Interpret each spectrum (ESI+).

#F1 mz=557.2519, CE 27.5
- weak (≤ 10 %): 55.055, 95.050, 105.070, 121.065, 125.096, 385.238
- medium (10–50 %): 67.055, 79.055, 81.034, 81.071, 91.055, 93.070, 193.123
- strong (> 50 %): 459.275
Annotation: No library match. Ranked ion formulas (unconfirmed): C27H42O10P+ (score 0.15, explains 91%). Precursor loses H3PO4 to 459.275. Small ions: 93.070 C7H9+, 81.071 C6H9+, 81.034 C5H5O+.

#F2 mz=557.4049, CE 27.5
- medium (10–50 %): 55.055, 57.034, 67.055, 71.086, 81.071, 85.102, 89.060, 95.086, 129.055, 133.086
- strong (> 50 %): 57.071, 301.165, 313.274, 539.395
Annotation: Fragments: 539.395 C31H55O7+, 313.274 C19H37O3+, 301.165 C15H25O6+. Best ion formula, uncertain: C31H57O8+.

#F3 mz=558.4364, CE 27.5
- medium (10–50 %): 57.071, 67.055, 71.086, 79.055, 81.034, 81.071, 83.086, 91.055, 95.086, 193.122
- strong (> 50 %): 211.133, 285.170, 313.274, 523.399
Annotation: Best ion formula, uncertain: C31H60NO7+.

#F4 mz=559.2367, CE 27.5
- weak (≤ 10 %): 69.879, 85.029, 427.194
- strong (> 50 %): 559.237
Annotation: Assigned ions: 427.194 C19H32NaO9+, 85.029 C4H5O2+. Best ion formula, uncertain: C24H40NaO13+.

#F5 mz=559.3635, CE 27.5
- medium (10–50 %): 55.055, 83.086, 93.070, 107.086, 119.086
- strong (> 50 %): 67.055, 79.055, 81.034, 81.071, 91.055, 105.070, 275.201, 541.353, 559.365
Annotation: Main product ions: 275.201 C18H27O2+, 91.055 C7H7+, 81.071 C6H9+, 81.034 C5H5O+, 79.055 C6H7+, 67.055 C5H7+. Best ion formula, uncertain: C33H51O7+.

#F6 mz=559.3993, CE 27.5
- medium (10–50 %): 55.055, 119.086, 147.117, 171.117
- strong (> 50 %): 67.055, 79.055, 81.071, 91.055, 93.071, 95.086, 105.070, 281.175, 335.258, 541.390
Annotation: Fragments: 93.071 C7H9+, 79.055 C6H7+. Best ion formula, uncertain: C34H55O6+.

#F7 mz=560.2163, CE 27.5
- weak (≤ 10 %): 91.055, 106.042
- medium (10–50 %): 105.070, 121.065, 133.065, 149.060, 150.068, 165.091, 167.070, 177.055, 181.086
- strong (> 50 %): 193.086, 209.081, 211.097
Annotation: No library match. Ranked ion formulas (unconfirmed): C25H38NO11S+ (score 0.77, explains 100%). Assuming C25H38NO11S+: fragments: 211.097 C11H15O4+, 209.081 C11H13O4+, 193.086 C11H13O3+.

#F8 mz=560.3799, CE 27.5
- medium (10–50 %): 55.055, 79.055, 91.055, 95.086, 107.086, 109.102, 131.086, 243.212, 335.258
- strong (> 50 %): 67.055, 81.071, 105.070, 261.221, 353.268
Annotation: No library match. No formula scored well. Small ions: 105.070 C8H9+, 95.086 C7H11+, 81.071 C6H9+.

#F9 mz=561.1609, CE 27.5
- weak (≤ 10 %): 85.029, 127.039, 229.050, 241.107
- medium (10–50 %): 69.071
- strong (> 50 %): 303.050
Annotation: Fragment formulas: 303.050 C15H11O7+, 241.107 C12H17O5+, 229.050 C13H9O4+, 127.039 C6H7O3+, 85.029 C4H5O2+, 69.071 C5H9+. Best ion formula, uncertain: C27H29O13+. Class: Flavonoids.

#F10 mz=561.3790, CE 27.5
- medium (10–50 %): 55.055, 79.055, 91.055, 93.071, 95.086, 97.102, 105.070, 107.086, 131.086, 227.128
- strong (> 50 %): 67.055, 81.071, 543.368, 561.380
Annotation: Assigned ions: 543.368 C33H51O6+, 95.086 C7H11+, 93.071 C7H9+, 81.071 C6H9+, 79.055 C6H7+, 67.055 C5H7+. Likely formula C33H52O7 ([M+H]+, ion C33H53O7+).

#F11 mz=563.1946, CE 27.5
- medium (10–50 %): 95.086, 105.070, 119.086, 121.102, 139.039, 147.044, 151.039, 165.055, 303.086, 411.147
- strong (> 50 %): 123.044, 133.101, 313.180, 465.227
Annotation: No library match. No formula scored well. Small ions: 133.101 C10H13+, 123.044 C7H7O2+, 95.086 C7H11+.

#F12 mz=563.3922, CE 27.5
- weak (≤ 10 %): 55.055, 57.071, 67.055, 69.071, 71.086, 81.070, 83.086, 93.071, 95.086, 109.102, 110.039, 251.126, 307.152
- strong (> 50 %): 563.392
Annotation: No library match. No formula scored well. Small ions: 109.102 C8H13+, 95.086 C7H11+, 81.070 C6H9+.

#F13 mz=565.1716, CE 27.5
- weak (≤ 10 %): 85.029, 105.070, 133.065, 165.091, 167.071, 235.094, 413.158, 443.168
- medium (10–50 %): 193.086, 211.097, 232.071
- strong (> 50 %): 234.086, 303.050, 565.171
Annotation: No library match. No formula scored well. Small ions: 105.070 C8H9+, 85.029 C4H5O2+.

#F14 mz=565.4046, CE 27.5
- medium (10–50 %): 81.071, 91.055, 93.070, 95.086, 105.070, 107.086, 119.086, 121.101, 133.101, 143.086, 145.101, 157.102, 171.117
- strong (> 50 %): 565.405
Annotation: Peaks explained: 145.101 C11H13+, 121.101 C9H13+, 119.086 C9H11+, 105.070 C8H9+. [M+H]+ of C40H52O2; a weak lead is CC(C#CC1=C(C)CC(O)CC1(C)C)=CC=CC(C)=CC=CC=C(C)C=CC=C(C)C#CC1C(C)=CC(O)CC1(C)C or something close to it. Class: Prenol lipids.
Possible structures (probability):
- violaxanthin, CC(C=CC=C(C)C=CC12OC1(C)CC(O)CC2(C)C)=CC=CC=C(C)C=CC=C(C)C=CC12OC1(C)CC(O)CC2(C)C as [M+H-2H2O]+ 0.05
- CC(C#CC1=C(C)CC(O)CC1(C)C)=CC=CC(C)=CC=CC=C(C)C=CC=C(C)C#CC1C(C)=CC(O)CC1(C)C as [M+H]+ 0.05
- something else 0.90

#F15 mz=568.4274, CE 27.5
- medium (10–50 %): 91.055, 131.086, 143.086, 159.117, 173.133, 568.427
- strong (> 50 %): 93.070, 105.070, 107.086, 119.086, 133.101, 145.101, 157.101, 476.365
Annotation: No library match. Ranked ion formulas (unconfirmed): C36H59NO2P+ (score 0.12, explains 100%). Small ions: 145.101 C11H13+, 119.086 C9H11+, 105.070 C8H9+.

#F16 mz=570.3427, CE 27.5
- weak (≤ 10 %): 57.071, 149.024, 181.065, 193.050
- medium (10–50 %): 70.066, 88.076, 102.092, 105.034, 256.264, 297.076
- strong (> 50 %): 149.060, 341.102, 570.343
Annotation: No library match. Ranked ion formulas (unconfirmed): C33H48NO7+ (score 0.82, explains 83%). Small ions: 102.092 C5H12NO+, 88.076 C4H10NO+.

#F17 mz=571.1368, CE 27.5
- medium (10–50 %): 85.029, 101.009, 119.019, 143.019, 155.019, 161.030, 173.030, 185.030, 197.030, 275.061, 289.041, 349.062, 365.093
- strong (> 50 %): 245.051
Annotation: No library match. No formula scored well. Small ions: 85.029 C4H5O2+.

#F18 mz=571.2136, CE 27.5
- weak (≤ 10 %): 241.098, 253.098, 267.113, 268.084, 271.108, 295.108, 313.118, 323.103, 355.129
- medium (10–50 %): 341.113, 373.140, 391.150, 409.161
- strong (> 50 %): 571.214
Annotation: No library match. No formula scored well. Precursor loses C6H10O5 to 409.161, C6H12O6 to 391.150.

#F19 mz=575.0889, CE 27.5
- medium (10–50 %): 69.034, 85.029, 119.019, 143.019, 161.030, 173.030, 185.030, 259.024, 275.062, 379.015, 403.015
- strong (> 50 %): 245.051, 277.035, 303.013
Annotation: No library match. No formula scored well. Small ions: 85.029 C4H5O2+.

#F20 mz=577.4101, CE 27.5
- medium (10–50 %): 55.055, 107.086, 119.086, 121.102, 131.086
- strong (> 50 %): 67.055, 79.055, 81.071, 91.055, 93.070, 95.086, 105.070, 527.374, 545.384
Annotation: Fragment formulas: 545.384 C33H53O6+, 527.374 C33H51O5+, 95.086 C7H11+, 93.070 C7H9+, 81.071 C6H9+, 67.055 C5H7+. Likely formula C34H56O7 ([M+H]+, ion C34H57O7+).

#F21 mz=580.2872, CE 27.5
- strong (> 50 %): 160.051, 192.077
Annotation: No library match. Ranked ion formulas (unconfirmed): C28H42N3O10+ (score 0.38, explains 100%).

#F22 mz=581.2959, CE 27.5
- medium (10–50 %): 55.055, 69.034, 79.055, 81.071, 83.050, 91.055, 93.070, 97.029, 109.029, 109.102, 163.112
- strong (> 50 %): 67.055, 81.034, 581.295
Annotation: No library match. No formula scored well. Small ions: 109.102 C8H13+, 81.071 C6H9+, 81.034 C5H5O+.

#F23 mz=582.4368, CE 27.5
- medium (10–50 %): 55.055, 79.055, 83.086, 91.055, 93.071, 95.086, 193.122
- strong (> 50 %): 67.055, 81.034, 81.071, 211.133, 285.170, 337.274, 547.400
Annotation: Fragments: 547.400 C33H55O6+, 337.274 C21H37O3+, 285.170 C15H25O5+. Best ion formula, uncertain: C33H60NO7+.

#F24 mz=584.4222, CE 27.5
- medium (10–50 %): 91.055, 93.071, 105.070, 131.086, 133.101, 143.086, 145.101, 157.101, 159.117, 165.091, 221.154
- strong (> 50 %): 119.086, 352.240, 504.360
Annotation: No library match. No formula scored well. Small ions: 157.101 C12H13+, 119.086 C9H11+, 105.070 C8H9+.

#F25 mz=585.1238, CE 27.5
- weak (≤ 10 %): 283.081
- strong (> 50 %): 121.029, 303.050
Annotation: Fragment formulas: 303.050 C15H11O7+, 283.081 C13H15O7+, 121.029 C7H5O2+. [M+H]+ of C28H24O14; a weak lead is quercetin 3-(6''-p-hydroxybenzoylgalactoside), O=C(OCC1OC(Oc2c(-c3ccc(O)c(O)c3)oc3cc(O)cc(O)c3c2=O)C(O)C(O)C1O)c1ccc(O)cc1 or something close to it. Class: Flavonoids.
Possible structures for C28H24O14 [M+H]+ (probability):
- quercetin 3-(6''-p-hydroxybenzoylgalactoside), O=C(OCC1OC(Oc2c(-c3ccc(O)c(O)c3)oc3cc(O)cc(O)c3c2=O)C(O)C(O)C1O)c1ccc(O)cc1 0.35
- something else 0.65

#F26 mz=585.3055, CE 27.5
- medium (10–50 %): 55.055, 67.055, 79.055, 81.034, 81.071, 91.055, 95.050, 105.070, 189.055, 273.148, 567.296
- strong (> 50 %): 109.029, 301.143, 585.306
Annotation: Assigned ions: 567.296 C33H43O8+, 301.143 C18H21O4+, 109.029 C6H5O2+, 81.034 C5H5O+. Best ion formula, uncertain: C33H45O9+.

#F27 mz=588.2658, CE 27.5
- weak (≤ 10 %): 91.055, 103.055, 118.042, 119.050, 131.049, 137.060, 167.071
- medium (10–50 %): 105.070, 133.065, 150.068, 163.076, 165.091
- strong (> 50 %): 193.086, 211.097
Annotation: Peaks explained: 211.097 C11H15O4+, 193.086 C11H13O3+, 105.070 C8H9+. [M+NH4]+ of C27H38O13; a weak lead is COc1cc(C(O)C(CO)Oc2c(OC)cc(CCCO)cc2OC)ccc1OC1OC(CO)C(O)C(O)C1O or something close to it. Class: Lignan glycosides.

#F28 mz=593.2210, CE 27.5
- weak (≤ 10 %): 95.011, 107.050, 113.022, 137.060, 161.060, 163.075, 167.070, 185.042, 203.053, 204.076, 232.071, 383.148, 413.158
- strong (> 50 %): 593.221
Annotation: Peaks explained: 383.148 C20H24NaO6+, 203.053 C6H12NaO6+, 163.075 C10H11O2+, 137.060 C8H9O2+. Likely formula C27H38O13 ([M+Na]+, ion C27H38NaO13+).
Possible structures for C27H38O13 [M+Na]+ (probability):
- COc1cc(CCCO)ccc1OC(CO)C(OC1OC(CO)C(O)C(O)C1O)c1cc(OC)c(O)c(OC)c1 (in silico) 0.06
- Rourinoside, COc1cc(C(OC2OC(CO)C(O)C(O)C2O)C(CO)Oc2c(OC)cc(CCCO)cc2OC)ccc1O 0.05
- something else 0.89

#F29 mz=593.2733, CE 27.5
- medium (10–50 %): 67.055, 79.055, 81.071, 85.029, 91.055, 93.071, 95.050, 105.070, 119.086, 477.285
- strong (> 50 %): 81.034, 193.122, 211.133, 495.296
Annotation: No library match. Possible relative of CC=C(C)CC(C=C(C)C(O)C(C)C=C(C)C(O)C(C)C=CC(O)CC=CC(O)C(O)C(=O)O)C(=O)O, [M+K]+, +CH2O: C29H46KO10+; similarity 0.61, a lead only. Ranked ion formulas (unconfirmed): C27H46O12P+ (score 0.40, explains 87%). Small ions: 91.055 C7H7+, 81.071 C6H9+, 81.034 C5H5O+. Possible markers: 91.055 (benzyl or tropylium).

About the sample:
Source given for the study: Camellia sinensis
Mass spectrometer: Q Exactive
Data set: Reference metabolome of Camellia sinensis, several tissues, redundant spectra removed
